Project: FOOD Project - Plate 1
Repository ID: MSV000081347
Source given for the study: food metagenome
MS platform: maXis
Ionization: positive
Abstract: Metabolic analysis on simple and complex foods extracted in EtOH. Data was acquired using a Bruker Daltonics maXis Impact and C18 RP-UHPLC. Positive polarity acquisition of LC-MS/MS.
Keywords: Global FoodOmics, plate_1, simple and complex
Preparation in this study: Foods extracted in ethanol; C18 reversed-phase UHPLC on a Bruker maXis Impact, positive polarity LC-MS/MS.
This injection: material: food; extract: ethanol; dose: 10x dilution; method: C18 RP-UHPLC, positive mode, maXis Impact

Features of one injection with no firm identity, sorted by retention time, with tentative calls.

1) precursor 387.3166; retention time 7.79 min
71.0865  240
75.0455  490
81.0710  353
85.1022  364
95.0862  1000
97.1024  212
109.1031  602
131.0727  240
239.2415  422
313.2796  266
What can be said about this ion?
Ion C22H43O5+, likely [M+H]+ of C22H42O5; structure open.
Ranked candidates for C22H44O6 [M+H-H2O]+: [3-(2,3-dihydroxypropoxy)-2-hydroxypropyl] hexadecanoate, CCCCCCCCCCCCCCCC(=O)OCC(O)COCC(O)CO (0.05); none of these (0.95)
Peak formulas, by exact mass: 97.1024 = C7H13+; 95.0862 = C7H11+; 85.1022 = C6H13+; 81.0710 = C6H9+; 75.0455 = C3H7O2+; 71.0865 = C5H11+

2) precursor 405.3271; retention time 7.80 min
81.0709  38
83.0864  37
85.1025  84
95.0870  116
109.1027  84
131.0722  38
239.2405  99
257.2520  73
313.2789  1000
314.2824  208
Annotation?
Ion formula probably C22H45O6+. Another ion of the same compound would help confirm this. Much of the strong signal is not assigned to this ion.

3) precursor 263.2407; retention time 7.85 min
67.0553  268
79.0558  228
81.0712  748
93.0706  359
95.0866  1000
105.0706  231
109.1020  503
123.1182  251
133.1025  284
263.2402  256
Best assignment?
The ion is C18H31O+. Likely class: Fatty Acyls.
Peak formulas, by exact mass: 133.1025 = C10H13+; 123.1182 = C9H15+; 109.1020 = C8H13+; 105.0706 = C8H9+; 95.0866 = C7H11+; 93.0706 = C7H9+; 81.0712 = C6H9+; 79.0558 = C6H7+; 67.0553 = C5H7+

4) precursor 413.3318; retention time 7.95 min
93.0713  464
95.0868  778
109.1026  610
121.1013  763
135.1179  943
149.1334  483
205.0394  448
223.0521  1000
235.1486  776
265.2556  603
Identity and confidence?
By mass alone: 149.1334 C11H17+, 135.1179 C10H15+, 109.1026 C8H13+, 95.0868 C7H11+, 93.0713 C7H9+.

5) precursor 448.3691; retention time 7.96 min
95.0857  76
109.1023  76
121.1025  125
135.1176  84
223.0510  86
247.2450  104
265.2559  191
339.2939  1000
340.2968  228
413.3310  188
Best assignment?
Precursor loses H2O + NH3 to 413.3310. By mass alone: 135.1176 C10H15+, 121.1025 C9H13+, 109.1023 C8H13+.

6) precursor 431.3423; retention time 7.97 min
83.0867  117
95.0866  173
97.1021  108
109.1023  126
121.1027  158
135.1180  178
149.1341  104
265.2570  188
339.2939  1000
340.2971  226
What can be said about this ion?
Tentative formulas, best first: C30H43N2+ 0.69; C25H43N4O2+ 0.24. The first would be C30H42N2 as [M+H]+. Assuming C30H43N2+: main product ions: 149.1341 C11H17+, 135.1180 C10H15+, 121.1027 C9H13+, 109.1023 C8H13+, 97.1021 C7H13+, 95.0866 C7H11+, 83.0867 C6H11+.

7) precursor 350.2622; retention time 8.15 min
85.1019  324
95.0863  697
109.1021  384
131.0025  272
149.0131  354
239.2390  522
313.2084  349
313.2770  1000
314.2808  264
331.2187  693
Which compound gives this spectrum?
By mass alone: 109.1021 C8H13+, 95.0863 C7H11+, 85.1019 C6H13+.

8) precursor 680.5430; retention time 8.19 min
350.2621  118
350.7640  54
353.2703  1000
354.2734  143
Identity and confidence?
Tentative formulas, best first: C40H74NO7+ 0.08.
